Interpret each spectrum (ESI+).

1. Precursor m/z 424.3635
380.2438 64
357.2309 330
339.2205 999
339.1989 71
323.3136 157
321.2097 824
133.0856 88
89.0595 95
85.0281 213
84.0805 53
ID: Tentative composition C22H50NO6+. A better scan would help confirm this. Some main peaks are unassigned, so the spectrum may be mixed. It comes off at 149 s. Energy setting: 35.

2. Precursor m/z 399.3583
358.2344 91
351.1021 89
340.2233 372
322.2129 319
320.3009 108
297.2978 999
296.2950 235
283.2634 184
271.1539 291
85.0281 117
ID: Tentative composition C23H47N2O3+. Some main peaks are unassigned, so the spectrum may be mixed. It comes off at 150 s. Energy setting: 35.

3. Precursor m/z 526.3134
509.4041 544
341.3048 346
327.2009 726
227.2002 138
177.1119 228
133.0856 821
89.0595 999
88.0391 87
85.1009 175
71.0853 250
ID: Tentative composition C24H49NO9P+. The spectrum may be mixed. It comes off at 150 s. Energy setting: 35.
Assigned peaks: m/z 341.3048 C21H41O3+; m/z 227.2002 C14H27O2+; m/z 177.1119 C8H17O4+; m/z 89.0595 C4H9O2+; m/z 88.0391 C3H6NO2+; m/z 85.1009 C6H13+; m/z 71.0853 C5H11+

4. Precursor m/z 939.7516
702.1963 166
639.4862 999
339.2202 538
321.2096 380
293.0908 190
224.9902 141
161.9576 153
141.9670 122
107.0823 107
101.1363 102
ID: Tentative composition C54H104N2O8P+. It comes off at 152 s. Energy setting: 35.

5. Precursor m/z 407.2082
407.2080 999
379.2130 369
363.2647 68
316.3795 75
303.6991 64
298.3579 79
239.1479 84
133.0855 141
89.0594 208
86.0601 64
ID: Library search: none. No confident formula. Precursor loses CO to 379.2130. Low-mass fragments fit 89.0594 C4H9O2+, 86.0601 C4H8NO+. Possible markers: 89.0594 (polyethylene glycol unit). It comes off at 152 s. Energy setting: 35.

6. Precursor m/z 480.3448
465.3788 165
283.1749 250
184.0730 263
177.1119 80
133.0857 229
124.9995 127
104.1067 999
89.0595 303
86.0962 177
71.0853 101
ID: Tentatively the lipid LPC O-16:1 (C24H50NO6P, [M+H]+). It comes off at 153 s. Energy setting: 35.
Assigned peaks: m/z 184.0730 C5H15NO4P+; m/z 124.9995 C2H6O4P+; m/z 104.1067 C5H14NO+; m/z 86.0962 C5H12N+; m/z 71.0853 C5H11+

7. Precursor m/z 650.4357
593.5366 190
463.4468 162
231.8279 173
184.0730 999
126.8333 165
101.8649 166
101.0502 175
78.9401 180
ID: Tentative composition C33H65NO9P+. A better scan would help confirm this. It comes off at 154 s. Energy setting: 35.
Assigned peaks: m/z 184.0730 C5H15NO4P+

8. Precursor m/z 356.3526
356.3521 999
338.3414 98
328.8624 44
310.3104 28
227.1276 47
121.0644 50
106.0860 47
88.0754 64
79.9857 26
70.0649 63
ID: Tentative composition C22H46NO2+. It comes off at 155 s. Energy setting: 35.
Assigned peaks: m/z 356.3521 C22H46NO2+ (precursor); m/z 338.3414 C22H44NO+; m/z 310.3104 C20H40NO+; m/z 106.0860 C4H12NO2+; m/z 88.0754 C4H10NO+; m/z 70.0649 C4H8N+
Structure candidates for C22H45NO2 [M+H]+, most likely first: n-oleyldiethanolamine, CCCCCCCCC=CCCCCCCCCN(CCO)CCO 0.10; none of these 0.90

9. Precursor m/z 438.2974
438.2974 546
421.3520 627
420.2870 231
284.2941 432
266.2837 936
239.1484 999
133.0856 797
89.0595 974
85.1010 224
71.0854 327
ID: Composition C21H45NO6P+; not identified further. The spectrum may be mixed. It comes off at 156 s. Energy setting: 35.
Assigned peaks: m/z 438.2974 C21H45NO6P+ (precursor); m/z 420.2870 C21H43NO5P+; m/z 284.2941 C18H38NO+; m/z 266.2837 C18H36N+; m/z 85.1010 C6H13+; m/z 71.0854 C5H11+

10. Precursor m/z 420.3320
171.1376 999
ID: [M+NH4]+ of C22H42O6; best candidate, uncertain: Triethylene glycol bis(2-ethylhexanoate), CCCCC(CC)C(=O)OCCOCCOCCOC(=O)C(CC)CCCC. It comes off at 158 s. Energy setting: 35.
Assigned peaks: m/z 171.1376 C10H19O2+
Structure candidates for C22H42O6 [M+NH4]+, most likely first: Triethylene glycol bis(2-ethylhexanoate), CCCCC(CC)C(=O)OCCOCCOCCOC(=O)C(CC)CCCC 0.60; none of these 0.40

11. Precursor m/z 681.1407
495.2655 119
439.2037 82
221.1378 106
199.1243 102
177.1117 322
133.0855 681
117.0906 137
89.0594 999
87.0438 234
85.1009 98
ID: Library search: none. Candidate ion formulas, none certain: C28H29N2O18+ (67% of fragment height). Low-mass fragments fit 117.0906 C6H13O2+, 89.0594 C4H9O2+, 87.0438 C4H7O2+, 85.1009 C6H13+. Possible markers: 89.0594 (polyethylene glycol unit). The spectrum may be mixed. It comes off at 158 s. Energy setting: 35.

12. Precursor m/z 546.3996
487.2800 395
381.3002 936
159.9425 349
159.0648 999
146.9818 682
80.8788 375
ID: Ion C29H56NO8+, likely [M+NH4]+ of C29H52O8; structure open. A better scan would help confirm this. It comes off at 158 s. Energy setting: 35.
Assigned peaks: m/z 381.3002 C23H41O4+; m/z 159.0648 C7H11O4+
Structure candidates for C29H52O8 [M+NH4]+, most likely first: CCCCCCCCCc1ccc(OCCOCCOCCOCCOCCOCCOCCO)cc1 0.40; CCCCCCC(C)(C)c1ccc(OCCOCCOCCOCCOCCOCCOCCO)cc1 0.07; CCCCCCCCCc1ccccc1OCCOCCOCCOCCOCCOCCOCCO 0.04; none of these 0.49

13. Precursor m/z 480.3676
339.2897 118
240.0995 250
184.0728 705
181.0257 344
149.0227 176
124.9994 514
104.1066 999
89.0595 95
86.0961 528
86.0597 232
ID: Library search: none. No confident formula. Low-mass fragments fit 104.1066 C5H14NO+, 89.0595 C4H9O2+, 86.0961 C5H12N+, 86.0597 C4H8NO+. Possible markers: 104.1066 (choline). The spectrum may be mixed. It comes off at 159 s. Energy setting: 35.

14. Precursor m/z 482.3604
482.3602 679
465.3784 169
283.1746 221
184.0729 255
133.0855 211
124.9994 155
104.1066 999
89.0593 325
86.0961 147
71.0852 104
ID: Tentatively the lipid LPC O-16:0 (C24H52NO6P, [M+H]+). It comes off at 160 s. Energy setting: 35.
Assigned peaks: m/z 482.3602 C24H53NO6P+ (precursor); m/z 184.0729 C5H15NO4P+; m/z 124.9994 C2H6O4P+; m/z 104.1066 C5H14NO+; m/z 86.0961 C5H12N+; m/z 71.0852 C5H11+

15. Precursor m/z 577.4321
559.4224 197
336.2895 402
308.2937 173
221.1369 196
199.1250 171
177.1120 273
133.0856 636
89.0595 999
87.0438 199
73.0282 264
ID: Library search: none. No confident formula. Low-mass fragments fit 89.0595 C4H9O2+, 87.0438 C4H7O2+, 73.0282 C3H5O2+. Possible markers: 89.0595 (polyethylene glycol unit). The spectrum may be mixed. It comes off at 160 s. Energy setting: 35.

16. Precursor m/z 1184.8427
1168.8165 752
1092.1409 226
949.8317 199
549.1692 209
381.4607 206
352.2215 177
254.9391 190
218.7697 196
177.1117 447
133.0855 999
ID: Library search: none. No confident formula. It comes off at 160 s. Energy setting: 35.

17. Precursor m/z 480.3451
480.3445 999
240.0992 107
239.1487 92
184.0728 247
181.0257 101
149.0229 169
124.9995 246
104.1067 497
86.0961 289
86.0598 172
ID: Composition C24H51NO6P+; not identified further. A better scan would help confirm this. The spectrum may be mixed. It comes off at 161 s. Energy setting: 35.
Assigned peaks: m/z 480.3445 C24H51NO6P+ (precursor); m/z 240.0992 C8H19NO5P+; m/z 184.0728 C5H15NO4P+; m/z 181.0257 C5H10O5P+; m/z 149.0229 C8H5O3+; m/z 124.9995 C2H6O4P+; m/z 104.1067 C5H14NO+; m/z 86.0961 C5H12N+; m/z 86.0598 C4H8NO+

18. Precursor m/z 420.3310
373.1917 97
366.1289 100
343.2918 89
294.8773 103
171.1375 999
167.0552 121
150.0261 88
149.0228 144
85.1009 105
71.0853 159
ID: Tentative composition C22H46NO6+. It comes off at 161 s. Energy setting: 35.
Assigned peaks: m/z 171.1375 C10H19O2+; m/z 167.0552 C5H11O6+; m/z 85.1009 C6H13+; m/z 71.0853 C5H11+
Structure candidates for C22H42O6 [M+NH4]+, most likely first: Triethylene glycol bis(2-ethylhexanoate), CCCCC(CC)C(=O)OCCOCCOCCOC(=O)C(CC)CCCC 0.08; Span 40, CCCCCCCCCCCCCCCC(=O)OCC(O)C1OCC(O)C1O 0.03; none of these 0.89

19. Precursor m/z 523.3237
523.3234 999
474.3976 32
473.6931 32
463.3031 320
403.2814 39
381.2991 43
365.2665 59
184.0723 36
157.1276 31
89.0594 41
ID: Ion C27H48NaO8+, likely [M+Na]+ of C27H48O8; structure open. It comes off at 162 s. Energy setting: 35.
Assigned peaks: m/z 523.3234 C27H48NaO8+ (precursor); m/z 381.2991 C23H41O4+; m/z 184.0723 C9H12O4+•
Structure candidates for C27H48O8 [M+Na]+, most likely first: 2,3-diacetyloxypropyl 12-acetyloxyoctadecanoate, CCCCCCC(CCCCCCCCCCC(=O)OCC(COC(C)=O)OC(C)=O)OC(C)=O 0.30; 1,3-diacetyloxypropan-2-yl 12-acetyloxyoctadecanoate, CCCCCCC(CCCCCCCCCCC(=O)OC(COC(C)=O)COC(C)=O)OC(C)=O 0.13; CCCCCCCC(CCCCCCCCCC(=O)OCC(COC(C)=O)OC(C)=O)OC(C)=O 0.10; 2,3-diacetyloxypropyl 10-acetyloxyoctadecanoate, CCCCCCCCC(CCCCCCCCC(=O)OCC(COC(C)=O)OC(C)=O)OC(C)=O 0.05; 2,3-diacetyloxypropyl 3-acetyloxyoctadecanoate, CCCCCCCCCCCCCCCC(CC(=O)OCC(COC(C)=O)OC(C)=O)OC(C)=O 0.04; none of these 0.38

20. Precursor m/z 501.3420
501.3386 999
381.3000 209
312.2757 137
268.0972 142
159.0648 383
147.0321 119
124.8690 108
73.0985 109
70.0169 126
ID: Composition C27H49O8+; not identified further. This ion alone may not settle the call. It comes off at 162 s. Energy setting: 35.

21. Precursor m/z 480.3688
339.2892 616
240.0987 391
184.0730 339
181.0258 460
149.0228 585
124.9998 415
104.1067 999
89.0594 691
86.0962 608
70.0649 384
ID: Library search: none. No confident formula. Low-mass fragments fit 104.1067 C5H14NO+, 89.0594 C4H9O2+, 86.0962 C5H12N+, 70.0649 C4H8N+. Possible markers: 104.1067 (choline), 89.0594 (polyethylene glycol unit), 70.0649 (proline immonium). The spectrum may be mixed. It comes off at 162 s. Energy setting: 35.

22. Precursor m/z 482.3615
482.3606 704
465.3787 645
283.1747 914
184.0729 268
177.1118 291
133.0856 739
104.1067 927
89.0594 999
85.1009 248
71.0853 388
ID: Likely the lipid LPC O-16:0 (C24H52NO6P, [M+H]+). A better scan would help confirm this. The spectrum may be mixed. It comes off at 163 s. Energy setting: 35.
Assigned peaks: m/z 482.3606 C24H53NO6P+ (precursor); m/z 184.0729 C5H15NO4P+; m/z 104.1067 C5H14NO+; m/z 85.1009 C6H13+; m/z 71.0853 C5H11+

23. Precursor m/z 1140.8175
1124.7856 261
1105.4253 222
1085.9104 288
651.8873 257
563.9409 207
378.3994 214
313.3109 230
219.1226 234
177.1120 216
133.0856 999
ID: Tentative composition C56H118NO21+. It comes off at 163 s. Energy setting: 35.

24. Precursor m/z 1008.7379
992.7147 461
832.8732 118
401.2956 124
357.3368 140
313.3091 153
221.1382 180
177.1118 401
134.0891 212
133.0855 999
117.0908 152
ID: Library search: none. No confident formula. Low-mass fragments fit 117.0908 C6H13O2+. It comes off at 166 s. Energy setting: 35.

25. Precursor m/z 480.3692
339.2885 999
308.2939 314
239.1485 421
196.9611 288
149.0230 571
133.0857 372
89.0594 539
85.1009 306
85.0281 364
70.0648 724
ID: Tentative composition C28H50NO5+. A better scan would help confirm this. The spectrum may be mixed. It comes off at 167 s. Energy setting: 35.
Assigned peaks: m/z 339.2885 C21H39O3+; m/z 308.2939 C20H38NO+; m/z 149.0230 C8H5O3+; m/z 85.1009 C6H13+; m/z 85.0281 C4H5O2+

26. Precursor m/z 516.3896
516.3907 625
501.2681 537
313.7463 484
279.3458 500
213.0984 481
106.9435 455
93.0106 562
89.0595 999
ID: Tentative composition C28H54NO7+. A better scan would help confirm this. Some main peaks are unassigned, so the spectrum may be mixed. It comes off at 167 s. Energy setting: 35.

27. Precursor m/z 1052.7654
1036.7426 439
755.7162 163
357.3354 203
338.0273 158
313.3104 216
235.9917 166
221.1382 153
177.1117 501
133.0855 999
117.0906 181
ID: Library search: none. No confident formula. Low-mass fragments fit 117.0906 C6H13O2+. It comes off at 167 s. Energy setting: 35.

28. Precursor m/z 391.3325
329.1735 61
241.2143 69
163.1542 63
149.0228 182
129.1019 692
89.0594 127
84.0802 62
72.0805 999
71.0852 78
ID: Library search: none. No confident formula. Low-mass fragments fit 163.1542 C6H19N4O+, 129.1019 C6H13N2O+, 89.0594 C4H9O2+, 84.0802 C5H10N+, 72.0805 C4H10N+, 71.0852 C5H11+. It comes off at 168 s. Energy setting: 35.

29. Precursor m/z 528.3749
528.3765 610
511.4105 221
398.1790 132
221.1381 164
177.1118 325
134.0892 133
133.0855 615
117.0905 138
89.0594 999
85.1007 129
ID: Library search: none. No confident formula. Low-mass fragments fit 117.0905 C6H13O2+, 89.0594 C4H9O2+, 85.1007 C6H13+. Possible markers: 89.0594 (polyethylene glycol unit). The spectrum may be mixed. It comes off at 171 s. Energy setting: 35.

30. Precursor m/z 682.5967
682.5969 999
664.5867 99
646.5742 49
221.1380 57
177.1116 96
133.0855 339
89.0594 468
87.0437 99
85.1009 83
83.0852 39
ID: Tentative composition C41H80NO6+. The spectrum may be mixed. It comes off at 172 s. Energy setting: 35.
Assigned peaks: m/z 682.5969 C41H80NO6+ (precursor); m/z 664.5867 C41H78NO5+; m/z 646.5742 C41H76NO4+; m/z 87.0437 C4H7O2+; m/z 85.1009 C6H13+; m/z 83.0852 C6H11+

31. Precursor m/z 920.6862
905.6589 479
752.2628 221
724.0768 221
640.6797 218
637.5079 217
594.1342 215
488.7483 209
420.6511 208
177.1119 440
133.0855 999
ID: Tentative composition C46H98NO16+. A better scan would help confirm this. It comes off at 172 s. Energy setting: 35.

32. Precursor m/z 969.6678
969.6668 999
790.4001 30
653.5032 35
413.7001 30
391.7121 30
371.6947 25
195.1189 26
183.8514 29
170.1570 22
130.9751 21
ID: Composition C48H98NaO17+; not identified further. This ion alone may not settle the call. It comes off at 173 s. Energy setting: 35.

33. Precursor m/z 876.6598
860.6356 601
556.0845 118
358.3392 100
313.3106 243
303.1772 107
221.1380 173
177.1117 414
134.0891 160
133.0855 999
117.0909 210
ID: Tentatively CCCCCCCCCCCCCCCCOCCOCCOCCOCCOCCOCCOCCOCCOCCOCCOCCOCCOCCOCCO or a related isomer (C44H90O15, [M+NH4]+). It comes off at 174 s. Energy setting: 35.
Assigned peaks: m/z 221.1380 C10H21O5+; m/z 177.1117 C8H17O4+; m/z 117.0909 C6H13O2+
Structure candidates for C44H90O15 [M+NH4]+, most likely first: CCCCCCCCCCCCCCCCOCCOCCOCCOCCOCCOCCOCCOCCOCCOCCOCCOCCOCCOCCO 0.53; none of these 0.47

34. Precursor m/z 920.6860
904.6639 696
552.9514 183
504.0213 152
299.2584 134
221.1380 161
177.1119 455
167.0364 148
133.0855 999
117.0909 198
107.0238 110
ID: Tentatively CCCCCCCCCCCCCCCCOCCOCCOCCOCCOCCOCCOCCOCCOCCOCCOCCOCCOCCOCCOCCO or a related isomer (C46H94O16, [M+NH4]+). It comes off at 175 s. Energy setting: 35.
Assigned peaks: m/z 221.1380 C10H21O5+; m/z 177.1119 C8H17O4+; m/z 117.0909 C6H13O2+
Structure candidates for C46H94O16 [M+NH4]+, most likely first: CCCCCCCCCCCCCCCCOCCOCCOCCOCCOCCOCCOCCOCCOCCOCCOCCOCCOCCOCCOCCO 0.51; none of these 0.49

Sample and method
Organism: Homo sapiens
Mass spectrometer: Obitrap ID-X Tribrid
Time: 2-10 days (fresh, pre-placement)
Decomposition stage: Fresh
Method: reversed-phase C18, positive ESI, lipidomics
Material: tibial bone
Clinical group: deceased body donor
Data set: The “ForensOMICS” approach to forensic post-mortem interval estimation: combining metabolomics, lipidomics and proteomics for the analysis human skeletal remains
